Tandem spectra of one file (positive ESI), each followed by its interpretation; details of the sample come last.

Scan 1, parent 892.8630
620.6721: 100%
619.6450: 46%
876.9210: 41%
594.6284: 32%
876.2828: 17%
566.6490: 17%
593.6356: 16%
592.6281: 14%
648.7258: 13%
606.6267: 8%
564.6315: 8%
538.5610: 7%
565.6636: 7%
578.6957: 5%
Ion formula probably C57H114NO5+. A better scan would help confirm this. Retention time: 73.6 min.

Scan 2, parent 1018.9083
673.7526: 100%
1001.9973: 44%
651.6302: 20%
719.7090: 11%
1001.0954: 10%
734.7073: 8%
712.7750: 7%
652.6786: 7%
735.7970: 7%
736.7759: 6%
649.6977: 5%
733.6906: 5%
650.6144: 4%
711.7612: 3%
Ion formula probably C67H120NO5+. A better scan would help confirm this. Retention time: 73.4 min.

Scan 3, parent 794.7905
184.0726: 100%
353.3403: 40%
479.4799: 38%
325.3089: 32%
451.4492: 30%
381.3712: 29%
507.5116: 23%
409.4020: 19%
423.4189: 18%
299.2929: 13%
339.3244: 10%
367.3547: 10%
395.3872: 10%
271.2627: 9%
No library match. Formula: undetermined. Retention time: 73.6 min.

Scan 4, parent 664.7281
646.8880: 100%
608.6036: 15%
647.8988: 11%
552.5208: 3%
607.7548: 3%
Reads as inorganic or metal-containing ion. Retention time: 73.6 min.

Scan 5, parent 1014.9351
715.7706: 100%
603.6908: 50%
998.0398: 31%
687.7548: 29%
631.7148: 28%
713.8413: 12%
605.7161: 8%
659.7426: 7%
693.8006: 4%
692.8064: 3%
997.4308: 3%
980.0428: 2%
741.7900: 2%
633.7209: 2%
Ion formula probably C65H124NO6+. Retention time: 73.7 min.

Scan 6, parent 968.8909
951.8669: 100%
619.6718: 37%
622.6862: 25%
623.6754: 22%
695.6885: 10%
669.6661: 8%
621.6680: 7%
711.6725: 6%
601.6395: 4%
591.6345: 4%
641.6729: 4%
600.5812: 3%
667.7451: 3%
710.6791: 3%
Ion formula probably C63H118NO5+. A better scan would help confirm this. Retention time: 73.4 min.

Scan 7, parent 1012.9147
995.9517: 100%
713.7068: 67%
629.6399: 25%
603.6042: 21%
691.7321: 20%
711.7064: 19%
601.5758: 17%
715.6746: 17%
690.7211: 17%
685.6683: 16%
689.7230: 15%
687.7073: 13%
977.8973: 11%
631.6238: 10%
Ion formula probably C65H120NO6+. What was isolated is the M+2 isotope of that ion. Retention time: 73.3 min.

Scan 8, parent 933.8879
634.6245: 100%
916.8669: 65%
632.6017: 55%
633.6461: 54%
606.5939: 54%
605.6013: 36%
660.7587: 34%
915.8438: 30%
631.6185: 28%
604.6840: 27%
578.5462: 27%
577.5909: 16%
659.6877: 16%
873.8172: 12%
Ion formula probably C59H117N2O5+. A better scan would help confirm this. Retention time: 73.7 min.

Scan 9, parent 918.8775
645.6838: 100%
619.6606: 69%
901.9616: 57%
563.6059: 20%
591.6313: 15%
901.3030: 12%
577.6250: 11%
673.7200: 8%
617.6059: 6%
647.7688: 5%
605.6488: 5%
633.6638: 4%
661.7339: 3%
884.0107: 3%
Ion formula probably C59H116NO5+. A better scan would help confirm this. Retention time: 73.5 min.

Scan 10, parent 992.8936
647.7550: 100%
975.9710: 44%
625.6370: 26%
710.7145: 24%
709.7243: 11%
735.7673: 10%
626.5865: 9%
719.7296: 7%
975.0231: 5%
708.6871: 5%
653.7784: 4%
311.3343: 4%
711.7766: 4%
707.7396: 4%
Ion formula probably C65H118NO5+. A better scan would help confirm this. Retention time: 73.3 min.

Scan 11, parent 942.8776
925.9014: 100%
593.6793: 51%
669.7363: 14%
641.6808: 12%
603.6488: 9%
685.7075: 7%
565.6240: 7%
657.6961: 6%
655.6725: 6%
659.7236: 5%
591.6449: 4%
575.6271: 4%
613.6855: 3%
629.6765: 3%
Ion formula probably C61H116NO5+. A better scan would help confirm this. Much of the strong signal is not assigned to this ion. Retention time: 73.4 min.

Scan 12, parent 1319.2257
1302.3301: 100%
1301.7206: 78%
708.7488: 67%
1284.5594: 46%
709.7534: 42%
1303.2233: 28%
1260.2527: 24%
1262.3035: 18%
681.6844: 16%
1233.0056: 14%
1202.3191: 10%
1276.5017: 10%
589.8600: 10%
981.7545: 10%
Ion formula probably C90H160NO4+. This ion alone may not settle the call. Much of the strong signal is not assigned to this ion. Retention time: 73.4 min.

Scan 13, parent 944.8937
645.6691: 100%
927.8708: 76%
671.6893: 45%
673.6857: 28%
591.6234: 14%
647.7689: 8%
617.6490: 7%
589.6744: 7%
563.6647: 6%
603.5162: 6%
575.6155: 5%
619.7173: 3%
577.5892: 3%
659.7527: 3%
Ion formula probably C61H118NO5+. A better scan would help confirm this. Retention time: 73.6 min.
Peak formulas, by exact mass: 673.6857: C46H89O2+; 927.8708: C61H115O5+

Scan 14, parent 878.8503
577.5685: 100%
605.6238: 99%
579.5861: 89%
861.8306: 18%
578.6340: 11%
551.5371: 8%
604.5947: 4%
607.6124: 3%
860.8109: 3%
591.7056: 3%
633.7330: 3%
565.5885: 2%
Ion formula probably C56H112NO5+. A better scan would help confirm this. Retention time: 73.4 min.

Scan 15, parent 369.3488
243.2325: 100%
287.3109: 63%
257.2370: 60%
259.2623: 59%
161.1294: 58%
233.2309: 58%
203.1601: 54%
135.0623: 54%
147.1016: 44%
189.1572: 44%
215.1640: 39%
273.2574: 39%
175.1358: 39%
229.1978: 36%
The ion is C27H45+. A better scan would help confirm this. Much of the strong signal is not assigned to this ion. Retention time: 73.3 min.

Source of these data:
Source: Homo sapiens
Mass spectrometer: LTQ Orbitrap Velos
Treatment: MERS-CoV delta35 mutant infection
Material: Calu-3 2B4 cells
Time: 12 hours
Method: lipidomics, positive mode
Study: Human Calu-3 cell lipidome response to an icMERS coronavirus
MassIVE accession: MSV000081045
